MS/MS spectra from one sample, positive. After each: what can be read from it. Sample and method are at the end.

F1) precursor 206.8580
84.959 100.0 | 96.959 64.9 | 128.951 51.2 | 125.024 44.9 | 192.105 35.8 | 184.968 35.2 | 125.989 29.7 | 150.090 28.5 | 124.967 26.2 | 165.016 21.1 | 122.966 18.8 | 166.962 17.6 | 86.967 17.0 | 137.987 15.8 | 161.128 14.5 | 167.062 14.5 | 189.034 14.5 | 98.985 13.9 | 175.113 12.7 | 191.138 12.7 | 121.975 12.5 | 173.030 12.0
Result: No formula scored well. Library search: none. tR 4.6 min.

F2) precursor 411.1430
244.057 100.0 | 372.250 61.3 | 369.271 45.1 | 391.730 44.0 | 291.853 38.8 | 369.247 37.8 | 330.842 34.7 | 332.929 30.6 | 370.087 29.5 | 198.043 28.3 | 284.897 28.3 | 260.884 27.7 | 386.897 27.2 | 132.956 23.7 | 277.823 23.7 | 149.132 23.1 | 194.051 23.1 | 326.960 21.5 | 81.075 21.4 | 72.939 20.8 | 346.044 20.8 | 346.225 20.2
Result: Tentative composition C21H24NaO7+. tR 4.6 min.

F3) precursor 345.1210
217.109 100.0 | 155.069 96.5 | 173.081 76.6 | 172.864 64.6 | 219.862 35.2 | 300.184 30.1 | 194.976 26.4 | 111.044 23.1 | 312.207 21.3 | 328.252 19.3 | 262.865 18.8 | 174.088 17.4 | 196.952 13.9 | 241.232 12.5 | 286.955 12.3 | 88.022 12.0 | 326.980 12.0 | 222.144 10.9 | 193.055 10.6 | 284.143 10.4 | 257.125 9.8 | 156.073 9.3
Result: By mass alone: 174.088 C6H12N3O3+, 111.044 C6H7O2+. No formula scored well. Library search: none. tR 4.6 min.

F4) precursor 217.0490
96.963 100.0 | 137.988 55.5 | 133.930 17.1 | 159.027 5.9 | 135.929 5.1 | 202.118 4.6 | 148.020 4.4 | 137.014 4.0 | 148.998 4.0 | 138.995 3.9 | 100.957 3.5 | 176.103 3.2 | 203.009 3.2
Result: Reads as inorganic or metal-containing ion. This scan alone may not settle the call. Estimated probability 0.68. tR 4.7 min.

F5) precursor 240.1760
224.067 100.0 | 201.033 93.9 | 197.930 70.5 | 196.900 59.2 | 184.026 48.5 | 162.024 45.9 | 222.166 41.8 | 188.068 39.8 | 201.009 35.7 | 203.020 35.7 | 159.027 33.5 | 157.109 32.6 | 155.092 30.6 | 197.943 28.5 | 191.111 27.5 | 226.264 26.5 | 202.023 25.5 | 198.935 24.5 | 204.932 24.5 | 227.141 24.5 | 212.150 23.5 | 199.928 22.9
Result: Losses from the precursor: H2O to 222.166. No formula scored well. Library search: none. tR 4.7 min.

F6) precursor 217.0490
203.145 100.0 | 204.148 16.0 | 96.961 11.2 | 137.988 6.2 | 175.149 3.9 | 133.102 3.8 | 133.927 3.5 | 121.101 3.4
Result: Reads as inorganic or metal-containing ion. This scan alone may not settle the call. Estimated probability 0.64. tR 4.7 min.

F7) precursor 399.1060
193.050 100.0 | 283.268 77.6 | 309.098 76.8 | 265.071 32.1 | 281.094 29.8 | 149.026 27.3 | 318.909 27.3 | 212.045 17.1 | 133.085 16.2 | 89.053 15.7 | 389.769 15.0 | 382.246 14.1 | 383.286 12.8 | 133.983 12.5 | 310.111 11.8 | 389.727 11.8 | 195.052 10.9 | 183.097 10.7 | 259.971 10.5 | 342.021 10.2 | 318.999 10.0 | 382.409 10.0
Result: Ion formula C19H20NaO8+; adduct and structure open. Some main peaks are unassigned, so the spectrum may be mixed. tR 4.7 min.

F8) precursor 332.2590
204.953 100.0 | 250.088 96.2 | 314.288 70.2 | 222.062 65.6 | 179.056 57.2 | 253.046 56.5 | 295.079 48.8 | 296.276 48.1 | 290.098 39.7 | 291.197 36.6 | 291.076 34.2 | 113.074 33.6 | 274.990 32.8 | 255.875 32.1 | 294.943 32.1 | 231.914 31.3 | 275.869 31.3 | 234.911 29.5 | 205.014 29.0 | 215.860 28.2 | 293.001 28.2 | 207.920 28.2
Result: Tentative composition C21H34NO2+. tR 4.7 min.

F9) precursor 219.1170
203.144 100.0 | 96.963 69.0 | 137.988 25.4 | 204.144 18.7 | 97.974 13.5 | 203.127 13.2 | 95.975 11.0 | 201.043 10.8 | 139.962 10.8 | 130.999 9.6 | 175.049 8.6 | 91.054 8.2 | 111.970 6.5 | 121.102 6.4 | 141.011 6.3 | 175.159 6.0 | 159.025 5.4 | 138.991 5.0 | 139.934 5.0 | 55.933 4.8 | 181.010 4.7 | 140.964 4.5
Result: No formula scored well. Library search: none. tR 4.7 min.

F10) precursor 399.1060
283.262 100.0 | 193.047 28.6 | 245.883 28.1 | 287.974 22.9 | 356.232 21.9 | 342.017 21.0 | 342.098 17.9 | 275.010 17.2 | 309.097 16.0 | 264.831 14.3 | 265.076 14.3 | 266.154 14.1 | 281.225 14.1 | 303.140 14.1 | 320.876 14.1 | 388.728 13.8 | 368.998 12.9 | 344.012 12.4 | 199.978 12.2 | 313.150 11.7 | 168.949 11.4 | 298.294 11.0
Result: Tentative composition C19H20NaO8+. This scan alone may not settle the call. Some main peaks are unassigned, so the spectrum may be mixed. tR 4.7 min.

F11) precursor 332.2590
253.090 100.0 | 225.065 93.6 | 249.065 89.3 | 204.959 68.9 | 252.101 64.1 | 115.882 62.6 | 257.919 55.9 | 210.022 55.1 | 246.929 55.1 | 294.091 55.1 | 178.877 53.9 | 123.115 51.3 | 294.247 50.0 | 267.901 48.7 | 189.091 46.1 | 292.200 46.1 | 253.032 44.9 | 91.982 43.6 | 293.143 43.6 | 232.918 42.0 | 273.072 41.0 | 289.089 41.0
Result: Tentative composition C21H34NO2+. Some main peaks are unassigned, so the spectrum may be mixed. tR 4.7 min.

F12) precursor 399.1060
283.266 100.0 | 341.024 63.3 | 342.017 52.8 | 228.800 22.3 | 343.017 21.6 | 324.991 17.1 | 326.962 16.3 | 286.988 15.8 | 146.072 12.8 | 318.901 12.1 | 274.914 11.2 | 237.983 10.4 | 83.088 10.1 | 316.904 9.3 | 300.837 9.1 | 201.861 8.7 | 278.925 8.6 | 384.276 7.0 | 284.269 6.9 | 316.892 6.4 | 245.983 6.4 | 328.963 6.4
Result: Tentative composition C19H20NaO8+. This scan alone may not settle the call. Some main peaks are unassigned, so the spectrum may be mixed. tR 4.7 min.

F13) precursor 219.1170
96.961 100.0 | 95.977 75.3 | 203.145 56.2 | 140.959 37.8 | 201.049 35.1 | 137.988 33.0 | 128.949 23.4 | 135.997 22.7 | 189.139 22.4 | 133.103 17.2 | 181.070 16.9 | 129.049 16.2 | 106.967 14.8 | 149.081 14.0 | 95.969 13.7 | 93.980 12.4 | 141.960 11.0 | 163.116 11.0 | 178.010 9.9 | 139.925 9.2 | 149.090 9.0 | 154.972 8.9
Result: No formula scored well. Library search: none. tR 4.7 min.

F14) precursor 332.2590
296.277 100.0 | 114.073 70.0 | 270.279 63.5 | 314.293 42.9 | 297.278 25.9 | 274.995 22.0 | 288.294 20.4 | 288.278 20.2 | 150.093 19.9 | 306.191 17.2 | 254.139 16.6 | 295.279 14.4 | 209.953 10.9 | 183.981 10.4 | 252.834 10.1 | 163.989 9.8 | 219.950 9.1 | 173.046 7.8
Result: Tentative composition C21H34NO2+. tR 4.7 min.

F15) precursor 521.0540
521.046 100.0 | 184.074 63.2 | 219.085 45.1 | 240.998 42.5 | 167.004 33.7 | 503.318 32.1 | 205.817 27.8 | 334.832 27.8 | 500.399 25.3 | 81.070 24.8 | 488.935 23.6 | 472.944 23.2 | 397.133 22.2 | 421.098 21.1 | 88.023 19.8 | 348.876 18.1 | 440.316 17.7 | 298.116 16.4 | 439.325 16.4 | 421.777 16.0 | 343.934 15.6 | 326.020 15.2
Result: By mass alone: 81.070 C6H9+. No formula scored well. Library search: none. tR 4.8 min.

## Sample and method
Source given for the study: Lecanicillium psalliotae
Mass spectrometer: Xevo TQ MS
Strain: H35
Dataset: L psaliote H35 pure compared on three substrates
